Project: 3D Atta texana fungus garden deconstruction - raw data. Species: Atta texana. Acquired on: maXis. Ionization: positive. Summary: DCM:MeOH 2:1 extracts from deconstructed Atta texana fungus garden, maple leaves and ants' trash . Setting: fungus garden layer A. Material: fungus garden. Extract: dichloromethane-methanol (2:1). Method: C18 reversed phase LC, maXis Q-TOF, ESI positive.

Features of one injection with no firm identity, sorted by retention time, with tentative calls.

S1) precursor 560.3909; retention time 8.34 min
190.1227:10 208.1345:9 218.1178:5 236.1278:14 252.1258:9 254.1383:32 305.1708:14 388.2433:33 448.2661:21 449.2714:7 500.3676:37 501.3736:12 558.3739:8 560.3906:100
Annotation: The ion is C31H55NNaO6+. This scan alone may not settle the call.

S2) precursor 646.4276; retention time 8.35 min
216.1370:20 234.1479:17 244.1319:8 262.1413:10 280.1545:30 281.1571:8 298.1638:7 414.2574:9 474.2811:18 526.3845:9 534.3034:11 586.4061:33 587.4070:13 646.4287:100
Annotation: Ion formula probably C35H61NNaO8+.
Peak formulas, by exact mass: m/z 216.1370 C14H18NO+ | m/z 234.1479 C14H20NO2+ | m/z 244.1319 C15H18NO2+ | m/z 262.1413 C13H21NNaO3+ | m/z 280.1545 C15H22NO4+ | m/z 298.1638 C15H24NO5+ | m/z 474.2811 C25H41NNaO6+ loss of C10H20O2 | m/z 526.3845 C31H53NNaO4+ loss of C4H8O4 | m/z 534.3034 C27H45NNaO8+ loss of C8H16 | m/z 586.4061 C33H57NNaO6+ loss of C2H4O2 | m/z 646.4287 precursor

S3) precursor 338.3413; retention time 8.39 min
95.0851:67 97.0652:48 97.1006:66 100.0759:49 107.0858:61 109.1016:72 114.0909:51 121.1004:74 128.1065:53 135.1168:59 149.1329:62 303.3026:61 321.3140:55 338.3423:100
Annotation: Ion C22H44NO+, likely [M+H]+ of C22H43NO; structure open. Class: Fatty Acyls.
Peak formulas, by exact mass: m/z 95.0851 C7H11+ | m/z 97.0652 C6H9O+ | m/z 97.1006 C7H13+ | m/z 100.0759 C5H10NO+ | m/z 107.0858 C8H11+ | m/z 109.1016 C8H13+ | m/z 114.0909 C6H12NO+ | m/z 121.1004 C9H13+ | m/z 128.1065 C7H14NO+ | m/z 135.1168 C10H15+ | m/z 149.1329 C11H17+ loss of C11H27NO | m/z 321.3140 C22H41O+ loss of NH3 | m/z 338.3423 precursor

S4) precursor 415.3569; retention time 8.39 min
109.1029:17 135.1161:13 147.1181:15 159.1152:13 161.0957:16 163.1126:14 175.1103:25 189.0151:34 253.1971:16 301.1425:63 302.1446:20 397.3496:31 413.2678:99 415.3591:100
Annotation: The ion is C28H47O2+. This scan alone may not settle the call.

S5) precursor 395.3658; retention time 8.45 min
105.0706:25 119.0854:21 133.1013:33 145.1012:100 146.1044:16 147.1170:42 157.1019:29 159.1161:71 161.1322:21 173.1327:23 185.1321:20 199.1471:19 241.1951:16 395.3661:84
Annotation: Ion formula probably C29H47+. Class: Steroids and steroid derivatives.
Structure candidates, most likely first: Ikshusterol, CCC(CCC(C)C1CCC2C3C(O)C=C4CC(O)CCC4(C)C3CCC12C)C(C)C as [M+H-2H2O]+: 0.19 | Stigmast-4-ene-3,6-diol, CCC(CCC(C)C1CCC2C3CC(O)C4=CC(O)CCC4(C)C3CCC12C)C(C)C as [M+H-2H2O]+: 0.04 | CCC(CCC(C)C1CCC2C3C=CC4=CC=CCC4(C)C3CCC12C)C(C)C as [M+H]+: 0.04 | not listed: 0.73
Peak formulas, by exact mass: m/z 105.0706 C8H9+ | m/z 119.0854 C9H11+ | m/z 133.1013 C10H13+ | m/z 145.1012 C11H13+ | m/z 147.1170 C11H15+ | m/z 157.1019 C12H13+ | m/z 159.1161 C12H15+ | m/z 161.1322 C12H17+ | m/z 173.1327 C13H17+ | m/z 185.1321 C14H17+ | m/z 199.1471 C15H19+ loss of C14H28 | m/z 241.1951 C18H25+ loss of C11H22 | m/z 395.3661 precursor

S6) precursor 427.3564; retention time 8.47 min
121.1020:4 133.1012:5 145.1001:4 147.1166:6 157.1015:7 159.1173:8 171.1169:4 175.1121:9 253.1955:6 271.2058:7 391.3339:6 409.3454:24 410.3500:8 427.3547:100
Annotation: Ion C29H47O2+, likely [M+H]+ of C29H46O2; structure open. Class: Steroids and steroid derivatives.
Peak formulas, by exact mass: m/z 121.1020 C9H13+ | m/z 133.1012 C10H13+ | m/z 145.1001 C11H13+ | m/z 147.1166 C11H15+ | m/z 157.1015 C12H13+ | m/z 159.1173 C12H15+ | m/z 171.1169 C13H15+ | m/z 175.1121 C12H15O+ | m/z 253.1955 C19H25+ loss of C10H22O2 | m/z 271.2058 C19H27O+ loss of C10H20O | m/z 391.3339 C29H43+ loss of 2 H2O | m/z 409.3454 C29H45O+ loss of H2O | m/z 427.3547 precursor

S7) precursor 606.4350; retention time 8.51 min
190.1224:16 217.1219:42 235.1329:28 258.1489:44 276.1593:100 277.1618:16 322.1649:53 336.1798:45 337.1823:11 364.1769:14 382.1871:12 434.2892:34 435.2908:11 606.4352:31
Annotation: Ion formula probably C35H60NO7+. This scan alone may not settle the call.
Peak formulas, by exact mass: m/z 190.1224 C12H16NO+ | m/z 217.1219 C14H17O2+ | m/z 235.1329 C14H19O3+ | m/z 258.1489 C16H20NO2+ | m/z 276.1593 C16H22NO3+ | m/z 322.1649 C17H24NO5+ | m/z 336.1798 C18H26NO5+ | m/z 364.1769 C19H26NO6+ | m/z 382.1871 C19H28NO7+ | m/z 434.2892 C25H40NO5+ loss of C10H20O2 | m/z 606.4352 precursor

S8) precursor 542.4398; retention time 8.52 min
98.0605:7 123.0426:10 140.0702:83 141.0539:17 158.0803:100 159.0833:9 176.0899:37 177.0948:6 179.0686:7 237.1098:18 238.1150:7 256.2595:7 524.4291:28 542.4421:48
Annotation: Ion formula probably C31H60NO6+. Another ion of the same compound would help confirm this.
Peak formulas, by exact mass: m/z 141.0539 C7H9O3+ | m/z 158.0803 C7H12NO3+ | m/z 524.4291 C31H58NO5+ loss of H2O | m/z 542.4421 precursor

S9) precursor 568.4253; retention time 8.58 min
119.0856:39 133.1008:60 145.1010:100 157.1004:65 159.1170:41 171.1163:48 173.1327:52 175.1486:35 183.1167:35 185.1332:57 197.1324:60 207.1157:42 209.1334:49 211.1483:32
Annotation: By mass alone: 173.1327 C13H17+, 171.1163 C13H15+, 159.1170 C12H15+, 157.1004 C12H13+, 145.1010 C11H13+, 133.1008 C10H13+, 119.0856 C9H11+. Tentative formulas, best first: C38H54N3O+ (92% of fragment height).

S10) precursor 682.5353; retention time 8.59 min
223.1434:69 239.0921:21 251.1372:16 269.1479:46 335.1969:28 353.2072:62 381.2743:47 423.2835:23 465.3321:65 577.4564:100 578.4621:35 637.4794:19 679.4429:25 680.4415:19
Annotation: Mass differences fit C2H7N to 637.4794. Tentative formulas, best first: C38H72N3O7+ (85% of fragment height).

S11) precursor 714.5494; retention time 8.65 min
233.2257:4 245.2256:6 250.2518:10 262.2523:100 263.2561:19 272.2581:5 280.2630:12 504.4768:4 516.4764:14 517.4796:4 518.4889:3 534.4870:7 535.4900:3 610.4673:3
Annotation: A weak lead: HexCer 34:2;O3, C40H75NO9, [M+H]+.
Peak formulas, by exact mass: m/z 233.2257 C17H29+ | m/z 245.2256 C18H29+ | m/z 250.2518 C17H32N+ | m/z 262.2523 C18H32N+ | m/z 272.2581 C16H34NO2+ | m/z 280.2630 C18H34NO+ | m/z 516.4764 C34H62NO2+ loss of C6H14O7 | m/z 534.4870 C34H64NO3+ loss of C6H12O6

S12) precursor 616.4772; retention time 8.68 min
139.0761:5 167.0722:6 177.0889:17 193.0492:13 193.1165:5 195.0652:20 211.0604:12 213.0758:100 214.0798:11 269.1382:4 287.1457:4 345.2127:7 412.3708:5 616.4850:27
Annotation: Reads as siloxane background ion. This scan alone may not settle the call.

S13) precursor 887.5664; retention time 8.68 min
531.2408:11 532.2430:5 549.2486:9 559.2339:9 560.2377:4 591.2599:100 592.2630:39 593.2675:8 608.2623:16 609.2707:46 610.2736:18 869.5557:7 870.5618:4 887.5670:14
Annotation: Ion formula probably C55H75N4O6+. Another ion of the same compound would help confirm this.
Peak formulas, by exact mass: m/z 531.2408 C33H31N4O3+ | m/z 549.2486 C33H33N4O4+ | m/z 559.2339 C34H31N4O4+ | m/z 591.2599 C35H35N4O5+ | m/z 608.2623 C35H36N4O6+• | m/z 609.2707 C35H37N4O6+ | m/z 869.5557 C55H73N4O5+ loss of H2O | m/z 887.5670 precursor

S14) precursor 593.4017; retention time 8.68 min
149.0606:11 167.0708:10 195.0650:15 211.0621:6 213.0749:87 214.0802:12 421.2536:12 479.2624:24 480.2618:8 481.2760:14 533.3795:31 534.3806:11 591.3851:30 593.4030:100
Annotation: Tentatively tris(2-ethylhexyl) 2-acetyloxypropane-1,2,3-tricarboxylate, CCCCC(CC)COC(=O)CC(CC(=O)OCC(CC)CCCC)(OC(C)=O)C(=O)OCC(CC)CCCC (C32H58O8, [M+Na]+). Class: Carboxylic acids and derivatives.
Structure candidates for C32H58O8 [M+Na]+, most likely first: tris(2-ethylhexyl) 2-acetyloxypropane-1,2,3-tricarboxylate, CCCCC(CC)COC(=O)CC(CC(=O)OCC(CC)CCCC)(OC(C)=O)C(=O)OCC(CC)CCCC: 0.57 | CC(=O)OC(CC(=O)OCCCCCC(C)C)(CC(=O)OCCCCCC(C)C)C(=O)OCCCCCC(C)C: 0.06 | not listed: 0.37
Peak formulas, by exact mass: m/z 167.0708 C9H11O3+ | m/z 195.0650 C10H11O4+ | m/z 213.0749 C10H13O5+ | m/z 421.2536 C22H38NaO6+ loss of C10H20O2 | m/z 479.2624 C24H40NaO8+ loss of C8H18 | m/z 481.2760 C24H42NaO8+ loss of C8H16 | m/z 533.3795 C30H54NaO6+ loss of C2H4O2 | m/z 593.4030 precursor

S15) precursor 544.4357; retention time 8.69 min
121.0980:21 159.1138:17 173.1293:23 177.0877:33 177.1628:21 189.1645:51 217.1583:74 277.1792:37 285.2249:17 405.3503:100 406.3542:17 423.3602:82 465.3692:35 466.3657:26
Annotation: Ion formula probably C34H58NO4+. This scan alone may not settle the call.
